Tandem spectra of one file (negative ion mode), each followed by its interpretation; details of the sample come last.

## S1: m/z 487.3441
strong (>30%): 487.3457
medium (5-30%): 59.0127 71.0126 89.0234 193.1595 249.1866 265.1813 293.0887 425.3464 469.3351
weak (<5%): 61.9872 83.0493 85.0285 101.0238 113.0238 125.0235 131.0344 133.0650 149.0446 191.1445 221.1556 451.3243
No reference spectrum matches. No formula scored well. Losses from the precursor: H2O to 469.3351, 2 H2O to 451.3243. Collision energy 27.5.

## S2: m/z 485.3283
strong (>30%): 485.3286 [C30H45O5- (precursor)]
medium (5-30%): 59.0127 365.2857 [C26H37O-] 381.3175 [C27H41O-] 423.3279 [C29H43O2- (loss of CH2O3)]
weak (<5%): 57.0332 123.0808 [C8H11O-] 135.0804 149.0965 [C10H13O-] 203.1442 [C14H19O-] 231.1754 [C16H23O-] 287.2389 [C20H31O-] 366.2896 382.3203 405.3161 [C29H41O- (loss of CH4O4)] 407.2962 [C28H39O2- (loss of C2H6O3)] 408.2992 423.2695 424.3321 441.3391 [C29H45O3- (loss of CO2)] 442.3422 467.3174 [C30H43O4- (loss of H2O)]
Ion formula probably C30H45O5-. Collision energy 27.5.

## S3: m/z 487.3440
strong (>30%): 249.1498 [C15H21O3-] 487.3442 [C30H47O5- (precursor)]
medium (5-30%): 59.0126 443.3550 [C29H47O3- (loss of CO2)]
weak (<5%): 71.0127 89.0233 125.0235 133.0651 [C9H9O-] 149.0446 221.1550 [C14H21O2-] 250.1537 293.0889
Likely formula C30H48O5 ([M-H]-, ion C30H47O5-). Collision energy 27.5.
Structure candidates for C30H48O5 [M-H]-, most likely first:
  0.15 euscaphic acid, CC1CCC2(C(=O)O)CCC3(C)C(=CCC4C5(C)CC(O)C(O)C(C)(C)C5CCC43C)C2C1(C)O
  0.06 Orthosphenic acid, CC1C23CCC4C(C)(CCC5(C)C6CC(C)(C(=O)O)CCC6(C)CCC45C)C2CC(O)C1(O)OC3
  0.06 CC1(C)CCC2(C(=O)O)CCC3(C)C4(C)CCC5C(C)(C)C(O)CCC5(C)C4C(=O)CC3(O)C2C1
  0.04 CC1(C)CCC2(C(=O)O)CCC3(C)C(=CCC4C(C)(CCC(=O)O)C(C(C)(C)O)CCC43C)C2C1
  0.69 something else

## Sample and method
Source given for the study: Lespedeza thunbergii subsp. Formosa
Mass spectrometer: Q Exactive
Dataset: Reference metabolome of Lespedeza thunbergii subsp. Formosa, several tissues, redundant spectra removed
